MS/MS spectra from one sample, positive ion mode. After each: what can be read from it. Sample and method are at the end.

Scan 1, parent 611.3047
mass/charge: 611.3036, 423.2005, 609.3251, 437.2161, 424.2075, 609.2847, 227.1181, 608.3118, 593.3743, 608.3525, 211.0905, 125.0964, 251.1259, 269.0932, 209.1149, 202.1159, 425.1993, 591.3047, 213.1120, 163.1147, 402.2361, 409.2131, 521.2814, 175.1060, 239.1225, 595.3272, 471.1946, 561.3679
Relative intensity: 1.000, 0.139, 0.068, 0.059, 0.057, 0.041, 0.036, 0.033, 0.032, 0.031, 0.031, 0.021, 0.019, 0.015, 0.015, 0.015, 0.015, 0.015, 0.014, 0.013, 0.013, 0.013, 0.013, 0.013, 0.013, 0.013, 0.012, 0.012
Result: Tentative composition C29H48NaO12+. A better scan would help confirm this. Retention 4.9 min.
Annotated peaks: m/z 125.0964 C8H13O+ | m/z 209.1149 C10H18NaO3+ | m/z 213.1120 C11H17O4+ | m/z 251.1259 C12H20NaO4+ | m/z 423.2005 C22H31O8+ | m/z 437.2161 C23H33O8+ | m/z 611.3036 precursor

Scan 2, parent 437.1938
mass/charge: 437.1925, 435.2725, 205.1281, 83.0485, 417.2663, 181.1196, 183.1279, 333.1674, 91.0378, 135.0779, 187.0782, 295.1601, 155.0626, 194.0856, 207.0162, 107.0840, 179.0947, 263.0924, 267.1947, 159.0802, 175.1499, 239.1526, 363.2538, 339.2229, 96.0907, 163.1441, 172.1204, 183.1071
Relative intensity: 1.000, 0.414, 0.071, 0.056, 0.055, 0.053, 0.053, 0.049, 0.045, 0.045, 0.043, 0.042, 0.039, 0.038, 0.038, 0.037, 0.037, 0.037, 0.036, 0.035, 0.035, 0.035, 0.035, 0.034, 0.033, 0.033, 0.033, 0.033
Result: Tentative composition C24H30NaO6+. A better scan would help confirm this. Retention 5.0 min.

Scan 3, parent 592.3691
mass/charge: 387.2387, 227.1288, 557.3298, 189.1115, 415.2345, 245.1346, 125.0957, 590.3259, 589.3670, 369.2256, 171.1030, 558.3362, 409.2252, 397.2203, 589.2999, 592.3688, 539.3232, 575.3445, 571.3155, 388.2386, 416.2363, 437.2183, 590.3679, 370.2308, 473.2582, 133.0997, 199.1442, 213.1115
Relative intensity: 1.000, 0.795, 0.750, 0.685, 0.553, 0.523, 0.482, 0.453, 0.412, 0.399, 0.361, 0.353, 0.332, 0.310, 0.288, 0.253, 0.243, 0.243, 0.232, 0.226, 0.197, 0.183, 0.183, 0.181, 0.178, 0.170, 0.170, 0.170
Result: Composition C29H54NO11+; not identified further. This ion alone may not settle the call. Retention 5.0 min.

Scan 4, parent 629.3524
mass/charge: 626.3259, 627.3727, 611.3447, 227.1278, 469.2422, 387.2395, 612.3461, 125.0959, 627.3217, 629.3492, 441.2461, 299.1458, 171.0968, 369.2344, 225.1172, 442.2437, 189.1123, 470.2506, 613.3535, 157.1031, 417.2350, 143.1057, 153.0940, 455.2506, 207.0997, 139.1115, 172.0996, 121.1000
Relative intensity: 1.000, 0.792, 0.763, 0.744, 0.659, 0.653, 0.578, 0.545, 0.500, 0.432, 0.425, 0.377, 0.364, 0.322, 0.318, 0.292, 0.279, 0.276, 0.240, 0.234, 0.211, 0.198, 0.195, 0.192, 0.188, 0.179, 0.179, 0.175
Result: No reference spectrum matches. No formula scored well. Fragments with one fitting formula: 139.1115 C9H15O+, 125.0959 C8H13O+. Retention 5.1 min.

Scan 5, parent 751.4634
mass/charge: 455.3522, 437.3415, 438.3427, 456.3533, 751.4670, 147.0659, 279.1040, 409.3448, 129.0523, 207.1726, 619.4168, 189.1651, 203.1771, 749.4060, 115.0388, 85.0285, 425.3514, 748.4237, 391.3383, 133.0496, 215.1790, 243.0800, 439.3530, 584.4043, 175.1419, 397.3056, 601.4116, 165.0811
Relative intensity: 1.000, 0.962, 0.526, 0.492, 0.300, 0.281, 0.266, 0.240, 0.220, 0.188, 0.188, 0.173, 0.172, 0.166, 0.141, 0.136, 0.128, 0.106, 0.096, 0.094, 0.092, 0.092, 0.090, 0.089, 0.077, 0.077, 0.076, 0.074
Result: Tentatively alpha-Hederin, CC1OC(OC2C(OC3CCC4(C)C(CCC5(C)C4CC=C4C6CC(C)(C)CCC6(C(=O)O)CCC45C)C3(C)CO)OCC(O)C2O)C(O)C(O)C1O or a related isomer (C41H66O12, [M+H]+). Likely class: Prenol lipids. A better scan would help confirm this. Retention 4.9 min.
Annotated peaks: m/z 85.0285 C4H5O2+ | m/z 115.0388 C5H7O3+ | m/z 133.0496 C5H9O4+ | m/z 147.0659 C6H11O4+ | m/z 215.1790 C16H23+ | m/z 243.0800 C18H11O+ | m/z 409.3448 C29H45O+ | m/z 437.3415 C30H45O2+ | m/z 455.3522 C30H47O3+ | m/z 601.4116 C29H61O12+ | m/z 619.4168 C36H59O8+ | m/z 751.4670 precursor
Ranked candidates for C41H66O12 [M+H]+: C=C(C)C1CCC2(C(=O)O)CCC3(C)C(CCC4C5(C)CCC(OC6OC(CO)C(O)C6OC6OC(C)C(O)C(O)C6O)C(C)(CO)C5CCC43C)C12, p=12% | CC1OC(OC2C(OC3CCC4(C)C(CCC5(C)C4CC=C4C6CC(C)(C)CCC6(C(=O)O)CCC45C)C3(C)CO)OC(CO)C2O)C(O)C(O)C1O, p=11% | CC1OC(OC2CCC3(C)C(CCC4(C)C3CC=C3C5CC(C)(C)CCC5(C(=O)O)CCC34C)C2(C)CO)C(O)C(O)C1OC1OCC(O)C(O)C1O, p=6% | alpha-Hederin, CC1OC(OC2C(OC3CCC4(C)C(CCC5(C)C4CC=C4C6CC(C)(C)CCC6(C(=O)O)CCC45C)C3(C)CO)OCC(O)C2O)C(O)C(O)C1O, p=5% | CC1OC(OC2COC(OC3CCC4(C)C(CCC5(C)C4CC=C4C6CC(C)(C)CCC6(C(=O)O)CCC45C)C3(C)CO)C(O)C2O)C(O)C(O)C1O, p=3% | not listed, p=63%

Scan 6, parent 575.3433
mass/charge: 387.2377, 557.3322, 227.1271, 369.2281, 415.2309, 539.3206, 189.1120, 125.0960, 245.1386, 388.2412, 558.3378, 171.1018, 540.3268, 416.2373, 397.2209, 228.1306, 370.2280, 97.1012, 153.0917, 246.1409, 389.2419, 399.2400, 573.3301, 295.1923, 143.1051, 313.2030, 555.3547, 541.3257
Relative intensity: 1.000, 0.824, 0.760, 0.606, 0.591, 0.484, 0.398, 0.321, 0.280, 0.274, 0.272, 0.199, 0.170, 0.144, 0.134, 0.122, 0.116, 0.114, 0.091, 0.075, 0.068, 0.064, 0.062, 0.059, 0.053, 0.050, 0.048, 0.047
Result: Tentative composition C29H51O11+. Retention 5.0 min.
Annotated peaks: m/z 97.1012 C7H13+ | m/z 125.0960 C8H13O+ | m/z 171.1018 C9H15O3+ | m/z 189.1120 C9H17O4+ | m/z 227.1271 C12H19O4+ | m/z 245.1386 C12H21O5+ | m/z 369.2281 C20H33O6+ | m/z 387.2377 C20H35O7+ | m/z 397.2209 C21H33O7+ | m/z 415.2309 C21H35O8+ | m/z 539.3206 C29H47O9+ | m/z 557.3322 C29H49O10+

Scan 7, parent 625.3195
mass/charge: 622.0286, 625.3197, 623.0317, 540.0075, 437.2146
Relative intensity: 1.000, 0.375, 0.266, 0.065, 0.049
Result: Tentative composition C30H50NaO12+. This ion alone may not settle the call. Much of the strong signal is not assigned to this ion. Retention 5.1 min.

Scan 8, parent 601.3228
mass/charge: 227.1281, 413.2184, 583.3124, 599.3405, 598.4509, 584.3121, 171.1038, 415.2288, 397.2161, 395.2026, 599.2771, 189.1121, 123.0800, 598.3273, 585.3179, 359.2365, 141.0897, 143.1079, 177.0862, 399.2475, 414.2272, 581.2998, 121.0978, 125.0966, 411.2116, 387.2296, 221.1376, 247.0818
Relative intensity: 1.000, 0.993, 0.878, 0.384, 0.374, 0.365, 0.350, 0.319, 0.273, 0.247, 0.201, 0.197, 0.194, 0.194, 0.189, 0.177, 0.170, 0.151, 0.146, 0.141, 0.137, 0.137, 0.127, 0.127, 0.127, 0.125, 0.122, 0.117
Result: Composition C30H49O12+; not identified further. A better scan would help confirm this. Retention 4.9 min.

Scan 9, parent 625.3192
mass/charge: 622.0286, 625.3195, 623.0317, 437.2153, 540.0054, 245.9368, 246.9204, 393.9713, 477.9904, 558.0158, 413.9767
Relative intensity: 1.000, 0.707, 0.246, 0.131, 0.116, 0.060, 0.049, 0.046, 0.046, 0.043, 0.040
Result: Tentative composition C30H50NaO12+. This ion alone may not settle the call. Much of the strong signal is not assigned to this ion. Retention 5.1 min.

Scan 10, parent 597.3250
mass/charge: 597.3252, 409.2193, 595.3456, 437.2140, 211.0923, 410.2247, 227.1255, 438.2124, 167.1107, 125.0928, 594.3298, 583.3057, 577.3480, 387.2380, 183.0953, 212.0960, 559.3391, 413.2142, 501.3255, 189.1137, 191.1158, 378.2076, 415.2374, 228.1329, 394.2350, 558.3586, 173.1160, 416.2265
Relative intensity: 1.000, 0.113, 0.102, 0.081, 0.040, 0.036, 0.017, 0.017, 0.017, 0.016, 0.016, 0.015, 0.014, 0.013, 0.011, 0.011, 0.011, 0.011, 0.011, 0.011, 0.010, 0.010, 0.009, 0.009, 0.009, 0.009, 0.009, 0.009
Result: Composition C29H50NaO11+; not identified further. This ion alone may not settle the call. Retention 5.0 min.

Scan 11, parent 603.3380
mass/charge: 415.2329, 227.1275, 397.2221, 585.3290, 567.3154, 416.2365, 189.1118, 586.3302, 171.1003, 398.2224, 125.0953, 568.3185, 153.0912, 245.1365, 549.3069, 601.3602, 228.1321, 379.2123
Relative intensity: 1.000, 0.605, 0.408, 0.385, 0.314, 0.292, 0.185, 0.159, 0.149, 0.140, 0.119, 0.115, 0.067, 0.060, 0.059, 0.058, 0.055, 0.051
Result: Tentative composition C30H51O12+. Retention 5.1 min.
Annotated peaks: m/z 125.0953 C8H13O+ | m/z 153.0912 C9H13O2+ | m/z 171.1003 C9H15O3+ | m/z 189.1118 C9H17O4+ | m/z 227.1275 C12H19O4+ | m/z 379.2123 C21H31O6+ | m/z 397.2221 C21H33O7+ | m/z 415.2329 C21H35O8+ | m/z 549.3069 C30H45O9+ | m/z 567.3154 C30H47O10+

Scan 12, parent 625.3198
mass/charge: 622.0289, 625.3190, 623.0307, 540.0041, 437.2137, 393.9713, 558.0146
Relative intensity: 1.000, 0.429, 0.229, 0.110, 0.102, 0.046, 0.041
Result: Tentative composition C30H50NaO12+. This ion alone may not settle the call. Much of the strong signal is not assigned to this ion. Retention 5.1 min.

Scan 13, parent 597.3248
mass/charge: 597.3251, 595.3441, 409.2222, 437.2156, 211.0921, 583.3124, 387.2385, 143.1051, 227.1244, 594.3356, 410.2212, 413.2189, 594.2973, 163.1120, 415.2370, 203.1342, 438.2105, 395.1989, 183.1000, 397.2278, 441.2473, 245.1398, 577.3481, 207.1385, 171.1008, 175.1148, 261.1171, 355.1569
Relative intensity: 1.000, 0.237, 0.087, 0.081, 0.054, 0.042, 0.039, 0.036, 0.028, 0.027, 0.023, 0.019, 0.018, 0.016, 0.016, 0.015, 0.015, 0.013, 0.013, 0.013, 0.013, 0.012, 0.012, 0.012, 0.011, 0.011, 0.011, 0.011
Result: Composition C29H50NaO11+; not identified further. This ion alone may not settle the call. Retention 5.0 min.

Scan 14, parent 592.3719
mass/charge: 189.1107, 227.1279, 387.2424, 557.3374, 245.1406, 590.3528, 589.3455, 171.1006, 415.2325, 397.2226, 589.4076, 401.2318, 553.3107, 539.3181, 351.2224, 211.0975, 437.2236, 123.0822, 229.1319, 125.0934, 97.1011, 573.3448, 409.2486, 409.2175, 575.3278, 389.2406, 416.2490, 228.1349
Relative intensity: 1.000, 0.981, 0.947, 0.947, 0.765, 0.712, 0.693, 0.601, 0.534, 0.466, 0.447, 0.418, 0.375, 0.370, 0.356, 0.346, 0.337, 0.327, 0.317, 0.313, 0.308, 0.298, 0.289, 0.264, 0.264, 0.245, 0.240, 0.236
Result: Tentative composition C29H54NO11+. A better scan would help confirm this. Retention 5.0 min.

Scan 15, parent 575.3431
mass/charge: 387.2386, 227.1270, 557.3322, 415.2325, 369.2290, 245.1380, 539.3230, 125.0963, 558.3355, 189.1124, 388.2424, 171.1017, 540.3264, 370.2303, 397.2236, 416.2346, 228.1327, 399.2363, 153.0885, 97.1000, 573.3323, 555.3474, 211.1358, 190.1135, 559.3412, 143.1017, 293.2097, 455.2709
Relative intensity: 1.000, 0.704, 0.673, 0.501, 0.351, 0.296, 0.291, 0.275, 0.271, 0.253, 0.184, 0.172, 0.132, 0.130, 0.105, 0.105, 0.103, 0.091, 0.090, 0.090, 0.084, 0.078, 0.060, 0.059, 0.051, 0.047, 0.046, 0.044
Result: Tentative composition C29H51O11+. Retention 5.0 min.
Annotated peaks: m/z 97.1000 C7H13+ | m/z 125.0963 C8H13O+ | m/z 171.1017 C9H15O3+ | m/z 189.1124 C9H17O4+ | m/z 227.1270 C12H19O4+ | m/z 245.1380 C12H21O5+ | m/z 293.2097 C18H29O3+ | m/z 387.2386 C20H35O7+ | m/z 399.2363 C21H35O7+ | m/z 415.2325 C21H35O8+ | m/z 557.3322 C29H49O10+

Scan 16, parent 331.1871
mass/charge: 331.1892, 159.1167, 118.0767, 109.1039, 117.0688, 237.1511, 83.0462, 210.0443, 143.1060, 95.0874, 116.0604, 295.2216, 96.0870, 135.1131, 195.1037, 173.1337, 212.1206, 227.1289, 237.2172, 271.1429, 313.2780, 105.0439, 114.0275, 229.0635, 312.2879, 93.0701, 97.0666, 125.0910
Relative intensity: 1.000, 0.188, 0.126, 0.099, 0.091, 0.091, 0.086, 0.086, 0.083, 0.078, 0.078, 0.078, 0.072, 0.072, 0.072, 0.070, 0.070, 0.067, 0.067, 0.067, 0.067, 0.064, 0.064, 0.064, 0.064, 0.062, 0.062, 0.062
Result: Tentative composition C18H28NaO4+. A better scan would help confirm this. Retention 5.2 min.

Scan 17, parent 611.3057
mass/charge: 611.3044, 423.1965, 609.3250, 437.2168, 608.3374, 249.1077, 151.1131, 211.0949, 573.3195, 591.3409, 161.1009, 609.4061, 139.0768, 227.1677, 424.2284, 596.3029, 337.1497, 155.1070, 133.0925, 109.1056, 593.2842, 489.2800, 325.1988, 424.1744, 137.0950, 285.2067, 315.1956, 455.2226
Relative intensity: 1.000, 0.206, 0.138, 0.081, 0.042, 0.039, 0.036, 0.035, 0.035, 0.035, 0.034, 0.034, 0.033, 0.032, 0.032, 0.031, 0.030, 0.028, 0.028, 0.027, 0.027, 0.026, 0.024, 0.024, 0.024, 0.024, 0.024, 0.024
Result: Tentative composition C29H48NaO12+. A better scan would help confirm this. Retention 4.9 min.

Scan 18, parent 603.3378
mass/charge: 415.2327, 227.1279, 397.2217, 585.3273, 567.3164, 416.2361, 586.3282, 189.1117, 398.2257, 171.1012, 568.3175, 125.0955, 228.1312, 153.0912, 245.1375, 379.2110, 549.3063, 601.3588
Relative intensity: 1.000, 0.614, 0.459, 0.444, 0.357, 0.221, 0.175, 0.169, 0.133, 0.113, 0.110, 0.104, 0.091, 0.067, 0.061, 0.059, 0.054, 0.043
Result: Tentative composition C30H51O12+. Retention 5.1 min.
Annotated peaks: m/z 125.0955 C8H13O+ | m/z 153.0912 C9H13O2+ | m/z 171.1012 C9H15O3+ | m/z 189.1117 C9H17O4+ | m/z 227.1279 C12H19O4+ | m/z 245.1375 C12H21O5+ | m/z 379.2110 C21H31O6+ | m/z 397.2217 C21H33O7+ | m/z 415.2327 C21H35O8+ | m/z 549.3063 C30H45O9+ | m/z 567.3164 C30H47O10+ | m/z 585.3273 C30H49O11+

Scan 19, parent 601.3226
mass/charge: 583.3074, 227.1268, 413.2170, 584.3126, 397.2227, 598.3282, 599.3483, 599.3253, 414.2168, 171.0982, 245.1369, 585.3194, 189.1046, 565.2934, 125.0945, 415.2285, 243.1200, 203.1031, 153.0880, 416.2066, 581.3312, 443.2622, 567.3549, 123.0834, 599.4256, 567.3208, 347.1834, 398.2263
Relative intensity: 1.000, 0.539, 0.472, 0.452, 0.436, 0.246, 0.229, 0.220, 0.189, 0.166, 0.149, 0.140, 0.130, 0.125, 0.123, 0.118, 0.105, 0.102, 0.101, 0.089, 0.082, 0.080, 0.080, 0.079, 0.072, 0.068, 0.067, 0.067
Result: Composition C30H49O12+; not identified further. A better scan would help confirm this. Retention 5.0 min.
Annotated peaks: m/z 227.1268 C12H19O4+ | m/z 245.1369 C12H21O5+ | m/z 347.1834 C20H27O5+ | m/z 397.2227 C21H33O7+ | m/z 413.2170 C21H33O8+ | m/z 443.2622 C23H39O8+ | m/z 583.3074 C30H47O11+
